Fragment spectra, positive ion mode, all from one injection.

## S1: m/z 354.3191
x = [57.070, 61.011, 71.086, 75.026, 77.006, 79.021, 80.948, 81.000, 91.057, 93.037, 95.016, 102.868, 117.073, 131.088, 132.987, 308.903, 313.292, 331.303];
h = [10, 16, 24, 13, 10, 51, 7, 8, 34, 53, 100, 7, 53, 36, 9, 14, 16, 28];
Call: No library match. Formula: undetermined. Low-mass fragments fit 71.086 C5H11+, 57.070 C4H9+. Retention time: 521 s.

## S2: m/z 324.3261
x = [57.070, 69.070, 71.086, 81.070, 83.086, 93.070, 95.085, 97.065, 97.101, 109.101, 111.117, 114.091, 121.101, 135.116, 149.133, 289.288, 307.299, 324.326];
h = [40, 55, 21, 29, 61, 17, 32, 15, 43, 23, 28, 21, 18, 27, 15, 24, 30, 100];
assignment = ["C4H9+", "C5H9+", "C5H11+", "C6H9+", "C6H11+", "C7H9+", "C7H11+", "C6H9O+", "C7H13+", "C8H13+", "C8H15+", "C6H12NO+", "C9H13+", "C10H15+ (C11H27NO lost)", "C11H17+ (C10H25NO lost)", "C21H37+ (H2O + NH3 lost)", "C21H39O+ (NH3 lost)", "C21H42NO+ precursor"]
Call: Likely the lipid FA 21:1 amide (C21H41NO, [M+H]+). Estimated probability 0.75. Retention time: 526 s.

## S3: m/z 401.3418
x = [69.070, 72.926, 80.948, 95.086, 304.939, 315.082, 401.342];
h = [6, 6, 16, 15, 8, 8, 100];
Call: C27H45O2+; most likely C27H44O2 as [M+H]+. No structure assigned. Retention time: 527 s.

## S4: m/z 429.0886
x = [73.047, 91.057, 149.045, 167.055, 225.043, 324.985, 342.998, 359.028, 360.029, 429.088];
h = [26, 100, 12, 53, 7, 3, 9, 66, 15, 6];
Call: Likely siloxane background ion. Estimated probability 0.95. Retention time: 528 s.

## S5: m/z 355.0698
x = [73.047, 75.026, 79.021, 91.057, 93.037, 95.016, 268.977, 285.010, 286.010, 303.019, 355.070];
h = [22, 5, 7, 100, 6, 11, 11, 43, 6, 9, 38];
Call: Likely siloxane background ion. Estimated probability 0.95. Retention time: 530 s.

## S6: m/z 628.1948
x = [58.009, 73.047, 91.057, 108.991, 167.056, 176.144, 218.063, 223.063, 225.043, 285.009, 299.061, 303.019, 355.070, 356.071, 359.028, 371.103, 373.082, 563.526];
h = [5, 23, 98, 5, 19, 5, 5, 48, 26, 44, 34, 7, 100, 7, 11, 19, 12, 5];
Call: Likely siloxane background ion. Estimated probability 0.95. Retention time: 530 s.

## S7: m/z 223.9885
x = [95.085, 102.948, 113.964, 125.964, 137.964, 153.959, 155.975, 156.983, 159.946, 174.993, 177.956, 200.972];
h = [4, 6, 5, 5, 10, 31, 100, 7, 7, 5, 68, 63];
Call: Likely inorganic or metal-containing ion. Estimated probability 0.80. Retention time: 536 s.

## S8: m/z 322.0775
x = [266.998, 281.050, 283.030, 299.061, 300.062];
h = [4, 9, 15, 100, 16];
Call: Likely siloxane background ion. Estimated probability 0.95. Retention time: 540 s.

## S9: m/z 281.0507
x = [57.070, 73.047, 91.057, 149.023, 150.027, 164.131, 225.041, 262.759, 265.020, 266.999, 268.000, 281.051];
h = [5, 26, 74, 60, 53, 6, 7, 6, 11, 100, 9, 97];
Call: Likely siloxane background ion. A better scan would help confirm this. Estimated probability 0.93. Retention time: 541 s.

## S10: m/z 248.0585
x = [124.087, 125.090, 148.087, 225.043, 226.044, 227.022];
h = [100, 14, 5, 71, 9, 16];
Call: Likely siloxane background ion. Estimated probability 0.95. Retention time: 542 s.

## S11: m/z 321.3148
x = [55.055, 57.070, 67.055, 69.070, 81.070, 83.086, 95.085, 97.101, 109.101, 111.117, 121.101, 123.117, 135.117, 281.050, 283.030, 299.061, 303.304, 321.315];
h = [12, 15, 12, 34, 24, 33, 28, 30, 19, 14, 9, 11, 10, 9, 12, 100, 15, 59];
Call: Likely siloxane background ion. Estimated probability 0.95. Retention time: 543 s.

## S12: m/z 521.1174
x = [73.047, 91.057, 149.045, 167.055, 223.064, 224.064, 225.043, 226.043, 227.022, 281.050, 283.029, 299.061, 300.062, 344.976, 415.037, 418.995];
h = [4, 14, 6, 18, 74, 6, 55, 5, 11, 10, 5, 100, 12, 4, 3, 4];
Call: Likely siloxane background ion. Estimated probability 0.95. Retention time: 545 s.

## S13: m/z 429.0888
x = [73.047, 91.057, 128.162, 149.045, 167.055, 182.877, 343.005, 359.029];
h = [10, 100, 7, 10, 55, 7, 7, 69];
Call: Likely siloxane background ion. Estimated probability 0.95. Retention time: 550 s.

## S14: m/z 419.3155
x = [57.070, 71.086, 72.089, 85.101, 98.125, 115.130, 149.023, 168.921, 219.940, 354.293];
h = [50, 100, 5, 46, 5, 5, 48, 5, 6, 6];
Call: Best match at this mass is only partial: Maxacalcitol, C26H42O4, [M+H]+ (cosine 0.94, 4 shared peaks). Formula candidates: C26H43O4+ 0.86. The first would be C26H42O4 as [M+H]+. If C26H43O4+: peaks explained: 149.023 C8H5O3+, 85.101 C6H13+, 71.086 C5H11+, 57.070 C4H9+. Retention time: 556 s.

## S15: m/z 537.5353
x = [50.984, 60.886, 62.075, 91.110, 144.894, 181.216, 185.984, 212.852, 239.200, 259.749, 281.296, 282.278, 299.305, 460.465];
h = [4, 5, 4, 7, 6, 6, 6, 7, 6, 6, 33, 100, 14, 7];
assignment = ["", "", "", "", "", "", "", "", "C15H27O2+", "", "C18H37N2+", "C18H36NO+", "C18H39N2O+", ""]
Call: [M+H]+ of C34H68N2O2; probably N-[2-(hexadecanoylamino)ethyl]hexadecanamide, CCCCCCCCCCCCCCCC(=O)NCCNC(=O)CCCCCCCCCCCCCCC or a near isomer. Class: Fatty Acyls. Estimated probability 0.72. Retention time: 566 s.
Ranked candidates for C34H68N2O2 [M+H]+: N-[2-(hexadecanoylamino)ethyl]hexadecanamide, CCCCCCCCCCCCCCCC(=O)NCCNC(=O)CCCCCCCCCCCCCCC: 72%; other: 28%

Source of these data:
Mass spectrometer: Q Exactive
Material: cholic acid conjugated with Phe
Run type: standard
Title: ONR Primary Bile acids
